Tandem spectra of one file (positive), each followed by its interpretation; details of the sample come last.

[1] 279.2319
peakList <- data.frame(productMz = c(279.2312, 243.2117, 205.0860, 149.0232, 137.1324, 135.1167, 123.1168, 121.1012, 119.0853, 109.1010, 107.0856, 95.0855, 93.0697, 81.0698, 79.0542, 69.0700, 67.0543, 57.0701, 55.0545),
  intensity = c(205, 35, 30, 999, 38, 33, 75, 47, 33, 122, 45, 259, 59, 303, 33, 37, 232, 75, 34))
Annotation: Ion formula C18H31O2+; adduct and structure open. Observed at 1.6 min.

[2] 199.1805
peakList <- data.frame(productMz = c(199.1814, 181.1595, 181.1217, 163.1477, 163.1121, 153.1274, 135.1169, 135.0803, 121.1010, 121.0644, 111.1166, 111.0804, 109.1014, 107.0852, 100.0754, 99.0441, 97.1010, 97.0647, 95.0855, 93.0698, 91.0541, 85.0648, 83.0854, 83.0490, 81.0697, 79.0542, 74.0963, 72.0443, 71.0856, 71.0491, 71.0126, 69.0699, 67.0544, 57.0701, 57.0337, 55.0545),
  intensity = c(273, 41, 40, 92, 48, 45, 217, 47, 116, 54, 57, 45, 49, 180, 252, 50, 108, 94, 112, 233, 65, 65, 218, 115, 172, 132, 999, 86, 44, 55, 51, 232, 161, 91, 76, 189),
  ann = c("C11H23N2O+ precursor", NA, NA, NA, NA, "C10H17O+ loss of CH6N2", "C10H15+ loss of CH8N2O", NA, "C9H13+ loss of C2H10N2O", NA, "C8H15+ loss of C3H8N2O", "C7H11O+ loss of C4H12N2", "C8H13+ loss of C3H10N2O", "C8H11+ loss of C3H12N2O", "C5H10NO+ loss of C6H13N", NA, "C7H13+ loss of C4H10N2O", "C6H9O+ loss of C5H14N2", "C7H11+ loss of C4H12N2O", "C7H9+ loss of C4H14N2O", "C7H7+ loss of C4H16N2O", "C5H9O+ loss of C6H14N2", "C6H11+ loss of C5H12N2O", "C5H7O+ loss of C6H16N2", "C6H9+ loss of C5H14N2O", "C6H7+ loss of C5H16N2O", "C4H12N+ loss of C7H11NO", "C3H6NO+ loss of C8H17N", "C5H11+ loss of C6H12N2O", "C4H7O+ loss of C7H16N2", NA, "C5H9+ loss of C6H14N2O", "C5H7+ loss of C6H16N2O", "C4H9+ loss of C7H14N2O", "C3H5O+ loss of C8H18N2", "C4H7+ loss of C7H16N2O"))
Annotation: Ion C11H23N2O+, likely [M+H]+ of C11H22N2O; structure open. (p = 0.80). Observed at 1.6 min.

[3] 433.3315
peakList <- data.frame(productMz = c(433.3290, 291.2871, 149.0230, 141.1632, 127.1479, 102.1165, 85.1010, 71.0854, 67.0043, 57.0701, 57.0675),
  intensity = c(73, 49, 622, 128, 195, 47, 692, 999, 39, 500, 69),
  ann = c("C27H45O4+ precursor", NA, "C8H5O3+", "C10H21+", "C9H19+", NA, "C6H13+", "C5H11+", NA, "C4H9+", NA))
Annotation: Ion C27H45O4+, likely [M+H]+ of C27H44O4; structure open. (p = 0.88). Observed at 1.6 min.
Possible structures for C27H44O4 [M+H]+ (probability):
  CC(C)CCCCCCCOC(=O)c1ccccc1C(=O)OCCCCCCC(C)C: 0.14
  2-O-decyl 1-O-nonyl benzene-1,2-dicarboxylate, CCCCCCCCCCOC(=O)c1ccccc1C(=O)OCCCCCCCCC: 0.09
  none of these: 0.77

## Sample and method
Mass spectrometer: Q Exactive
Sample: run type: blank
Project: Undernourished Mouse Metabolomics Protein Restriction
